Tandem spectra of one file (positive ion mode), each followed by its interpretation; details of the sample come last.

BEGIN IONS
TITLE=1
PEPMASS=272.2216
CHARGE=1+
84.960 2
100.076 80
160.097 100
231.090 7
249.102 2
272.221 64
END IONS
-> By mass alone: 160.097 C7H14NO3+, 100.076 C5H10NO+. RT = 7.2 min

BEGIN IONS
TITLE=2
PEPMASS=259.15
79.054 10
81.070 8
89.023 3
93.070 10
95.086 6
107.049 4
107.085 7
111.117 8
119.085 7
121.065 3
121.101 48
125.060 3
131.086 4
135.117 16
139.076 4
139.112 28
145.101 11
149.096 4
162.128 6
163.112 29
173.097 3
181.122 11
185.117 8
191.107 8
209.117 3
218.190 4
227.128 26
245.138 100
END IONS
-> By mass alone: 145.101 C11H13+, 135.117 C10H15+, 121.101 C9H13+, 119.085 C9H11+, 107.085 C8H11+, 95.086 C7H11+, 93.070 C7H9+, 81.070 C6H9+, 79.054 C6H7+. RT = 7.3 min

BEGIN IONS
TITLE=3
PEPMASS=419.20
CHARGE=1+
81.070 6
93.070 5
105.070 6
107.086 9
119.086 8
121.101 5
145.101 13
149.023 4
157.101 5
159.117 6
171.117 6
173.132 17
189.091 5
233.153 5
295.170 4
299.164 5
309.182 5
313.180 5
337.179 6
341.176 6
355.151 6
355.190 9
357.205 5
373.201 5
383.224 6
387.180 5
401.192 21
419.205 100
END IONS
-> By mass alone: 173.132 C13H17+, 171.117 C13H15+, 159.117 C12H15+, 157.101 C12H13+, 145.101 C11H13+, 121.101 C9H13+, 119.086 C9H11+, 107.086 C8H11+, 105.070 C8H9+, 93.070 C7H9+, 81.070 C6H9+. RT = 7.3 min

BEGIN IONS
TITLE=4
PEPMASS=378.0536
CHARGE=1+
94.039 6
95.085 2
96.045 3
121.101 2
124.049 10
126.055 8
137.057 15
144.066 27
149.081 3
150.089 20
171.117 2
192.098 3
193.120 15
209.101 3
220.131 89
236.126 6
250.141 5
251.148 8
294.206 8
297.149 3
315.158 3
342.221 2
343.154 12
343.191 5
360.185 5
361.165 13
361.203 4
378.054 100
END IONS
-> By mass alone: 144.066 C6H10NO3+, 126.055 C6H8NO2+. RT = 7.4 min

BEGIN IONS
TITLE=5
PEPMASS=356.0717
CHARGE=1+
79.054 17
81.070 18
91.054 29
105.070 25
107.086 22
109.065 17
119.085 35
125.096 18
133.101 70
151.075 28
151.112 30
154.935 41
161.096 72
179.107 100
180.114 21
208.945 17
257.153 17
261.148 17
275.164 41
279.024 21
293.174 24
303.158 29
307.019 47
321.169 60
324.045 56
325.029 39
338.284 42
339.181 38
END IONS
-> By mass alone: 151.112 C10H15O+, 133.101 C10H13+, 125.096 C8H13O+, 119.085 C9H11+, 109.065 C7H9O+, 107.086 C8H11+, 105.070 C8H9+, 91.054 C7H7+, 81.070 C6H9+, 79.054 C6H7+. RT = 7.4 min

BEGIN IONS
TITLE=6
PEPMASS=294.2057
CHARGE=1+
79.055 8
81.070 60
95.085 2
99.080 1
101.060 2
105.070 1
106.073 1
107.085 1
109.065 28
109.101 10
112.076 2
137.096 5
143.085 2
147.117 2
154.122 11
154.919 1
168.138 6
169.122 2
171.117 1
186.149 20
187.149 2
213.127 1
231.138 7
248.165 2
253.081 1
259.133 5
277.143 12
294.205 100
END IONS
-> By mass alone: 154.122 C9H16NO+, 137.096 C9H13O+, 109.101 C8H13+, 109.065 C7H9O+, 81.070 C6H9+, 79.055 C6H7+. RT = 7.4 min

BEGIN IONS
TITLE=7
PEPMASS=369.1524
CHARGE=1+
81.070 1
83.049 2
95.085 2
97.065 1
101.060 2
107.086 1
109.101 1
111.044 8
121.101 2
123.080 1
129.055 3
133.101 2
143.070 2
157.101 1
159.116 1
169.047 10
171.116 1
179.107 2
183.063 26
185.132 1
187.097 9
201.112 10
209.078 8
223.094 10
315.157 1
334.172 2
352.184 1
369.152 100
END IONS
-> By mass alone: 157.101 C12H13+, 133.101 C10H13+, 129.055 C6H9O3+, 123.080 C8H11O+, 121.101 C9H13+, 111.044 C6H7O2+, 107.086 C8H11+, 101.060 C5H9O2+, 95.085 C7H11+, 83.049 C5H7O+, 81.070 C6H9+. RT = 7.6 min

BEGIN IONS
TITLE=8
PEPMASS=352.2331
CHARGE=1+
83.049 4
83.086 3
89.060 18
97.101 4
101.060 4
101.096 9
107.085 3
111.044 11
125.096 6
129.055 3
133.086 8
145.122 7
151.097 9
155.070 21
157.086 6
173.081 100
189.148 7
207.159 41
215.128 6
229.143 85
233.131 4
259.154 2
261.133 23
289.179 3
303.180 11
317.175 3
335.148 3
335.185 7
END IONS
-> By mass alone: 151.097 C6H15O4+, 145.122 C8H17O2+, 133.086 C6H13O3+, 125.096 C8H13O+, 111.044 C6H7O2+, 101.096 C6H13O+, 89.060 C4H9O2+. RT = 7.6 min

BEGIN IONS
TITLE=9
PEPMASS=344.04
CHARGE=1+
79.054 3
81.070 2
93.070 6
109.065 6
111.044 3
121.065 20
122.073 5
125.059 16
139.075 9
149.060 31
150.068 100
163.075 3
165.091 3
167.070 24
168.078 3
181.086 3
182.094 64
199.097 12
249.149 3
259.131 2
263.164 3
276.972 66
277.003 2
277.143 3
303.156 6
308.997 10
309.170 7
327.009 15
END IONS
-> By mass alone: 121.065 C8H9O+, 109.065 C7H9O+, 93.070 C7H9+. RT = 7.7 min

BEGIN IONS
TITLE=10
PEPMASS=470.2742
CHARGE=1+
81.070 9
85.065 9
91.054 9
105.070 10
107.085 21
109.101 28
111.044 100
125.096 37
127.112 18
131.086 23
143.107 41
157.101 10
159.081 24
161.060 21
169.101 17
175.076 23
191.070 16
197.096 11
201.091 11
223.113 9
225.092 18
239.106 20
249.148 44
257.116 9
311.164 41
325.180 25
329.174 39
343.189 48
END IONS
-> By mass alone: 169.101 C13H13+, 157.101 C12H13+, 143.107 C8H15O2+, 131.086 C10H11+, 127.112 C8H15O+, 125.096 C8H13O+, 111.044 C6H7O2+, 109.101 C8H13+, 107.085 C8H11+, 105.070 C8H9+, 91.054 C7H7+, 85.065 C5H9O+, 81.070 C6H9+. RT = 7.7 min

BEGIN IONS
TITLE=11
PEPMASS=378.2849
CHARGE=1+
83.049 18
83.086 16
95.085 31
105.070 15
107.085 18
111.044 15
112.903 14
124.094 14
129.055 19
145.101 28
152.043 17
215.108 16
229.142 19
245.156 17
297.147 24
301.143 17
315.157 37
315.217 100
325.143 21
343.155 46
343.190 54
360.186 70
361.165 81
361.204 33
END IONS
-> By mass alone: 145.101 C11H13+, 129.055 C6H9O3+, 111.044 C6H7O2+, 107.085 C8H11+, 105.070 C8H9+, 95.085 C7H11+, 83.086 C6H11+, 83.049 C5H7O+. RT = 7.7 min

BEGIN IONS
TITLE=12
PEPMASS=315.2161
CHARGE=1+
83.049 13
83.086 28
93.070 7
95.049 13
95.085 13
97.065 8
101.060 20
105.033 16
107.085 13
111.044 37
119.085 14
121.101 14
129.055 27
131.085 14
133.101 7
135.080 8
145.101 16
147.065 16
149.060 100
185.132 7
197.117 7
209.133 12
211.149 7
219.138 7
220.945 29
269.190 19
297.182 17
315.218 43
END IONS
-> By mass alone: 147.065 C6H11O4+, 133.101 C10H13+, 129.055 C6H9O3+, 121.101 C9H13+, 111.044 C6H7O2+, 107.085 C8H11+, 101.060 C5H9O2+, 97.065 C6H9O+, 95.085 C7H11+, 95.049 C6H7O+, 93.070 C7H9+, 83.086 C6H11+, 83.049 C5H7O+. RT = 7.7 min

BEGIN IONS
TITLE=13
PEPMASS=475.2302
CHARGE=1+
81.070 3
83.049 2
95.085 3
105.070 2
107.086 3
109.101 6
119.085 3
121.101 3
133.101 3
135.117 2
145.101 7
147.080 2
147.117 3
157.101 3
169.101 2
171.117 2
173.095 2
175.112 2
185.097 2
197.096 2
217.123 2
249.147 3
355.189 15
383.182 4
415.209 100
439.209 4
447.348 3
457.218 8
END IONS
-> By mass alone: 145.101 C11H13+, 109.101 C8H13+. RT = 7.8 min

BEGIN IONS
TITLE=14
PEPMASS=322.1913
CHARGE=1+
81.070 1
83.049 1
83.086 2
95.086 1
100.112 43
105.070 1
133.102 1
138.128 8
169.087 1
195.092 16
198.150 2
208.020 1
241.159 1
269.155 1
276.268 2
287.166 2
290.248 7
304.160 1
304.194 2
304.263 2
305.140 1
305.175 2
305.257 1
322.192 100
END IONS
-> By mass alone: 138.128 C9H16N+, 100.112 C6H14N+. RT = 7.8 min

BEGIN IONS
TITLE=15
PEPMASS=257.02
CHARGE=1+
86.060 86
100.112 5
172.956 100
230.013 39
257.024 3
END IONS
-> Not annotated. RT = 7.8 min

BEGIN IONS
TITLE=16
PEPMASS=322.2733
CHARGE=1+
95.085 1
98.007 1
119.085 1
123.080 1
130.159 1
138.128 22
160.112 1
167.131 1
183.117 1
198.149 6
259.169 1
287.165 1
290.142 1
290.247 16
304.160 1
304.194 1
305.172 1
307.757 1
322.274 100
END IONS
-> By mass alone: 138.128 C9H16N+. RT = 7.9 min

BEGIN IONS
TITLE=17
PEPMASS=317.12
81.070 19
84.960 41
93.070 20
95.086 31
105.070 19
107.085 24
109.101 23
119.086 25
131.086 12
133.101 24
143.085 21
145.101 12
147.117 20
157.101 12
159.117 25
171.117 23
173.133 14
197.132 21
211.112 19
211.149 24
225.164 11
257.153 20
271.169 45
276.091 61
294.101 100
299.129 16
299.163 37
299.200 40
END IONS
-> By mass alone: 171.117 C13H15+, 159.117 C12H15+, 157.101 C12H13+, 147.117 C11H15+, 145.101 C11H13+, 143.085 C11H11+, 133.101 C10H13+, 131.086 C10H11+, 119.086 C9H11+, 109.101 C8H13+, 107.085 C8H11+, 105.070 C8H9+, 95.086 C7H11+, 93.070 C7H9+, 81.070 C6H9+. RT = 7.9 min

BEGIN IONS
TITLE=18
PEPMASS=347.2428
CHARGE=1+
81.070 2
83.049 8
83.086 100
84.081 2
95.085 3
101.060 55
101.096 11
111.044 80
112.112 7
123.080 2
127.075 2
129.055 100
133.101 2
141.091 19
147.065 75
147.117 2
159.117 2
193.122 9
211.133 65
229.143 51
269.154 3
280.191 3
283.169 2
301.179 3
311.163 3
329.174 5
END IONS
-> By mass alone: 141.091 C8H13O2+, 129.055 C6H9O3+, 112.112 C7H14N+, 111.044 C6H7O2+, 101.096 C6H13O+, 101.060 C5H9O2+, 83.086 C6H11+, 83.049 C5H7O+. RT = 7.9 min

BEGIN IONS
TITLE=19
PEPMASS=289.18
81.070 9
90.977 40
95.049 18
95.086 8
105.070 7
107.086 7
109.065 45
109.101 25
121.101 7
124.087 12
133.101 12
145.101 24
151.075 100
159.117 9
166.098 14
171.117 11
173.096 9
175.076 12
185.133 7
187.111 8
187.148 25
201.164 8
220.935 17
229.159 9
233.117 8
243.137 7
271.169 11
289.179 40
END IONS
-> By mass alone: 171.117 C13H15+, 159.117 C12H15+, 145.101 C11H13+, 133.101 C10H13+, 124.087 C6H10N3+, 121.101 C9H13+, 109.101 C8H13+, 109.065 C7H9O+, 107.086 C8H11+, 105.070 C8H9+, 95.086 C7H11+, 95.049 C6H7O+, 81.070 C6H9+. RT = 7.9 min

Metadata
Source given for the study: environmental samples
Mass spectrometer: Q Exactive
Study design: Non-targeted LC-MS/MS of dissolved organic matter extracted from coral reef seawater collected during a cruise across several reef sites. The design compares reef water samples from different sites, with system blanks as controls.
Preparation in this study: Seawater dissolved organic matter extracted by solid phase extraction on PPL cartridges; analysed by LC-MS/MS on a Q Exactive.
Sample: material: coral reef seawater dissolved organic matter; extract: PPL solid phase extraction; setting: coral reef
Data set: Coral Reef DOM - HRAMP
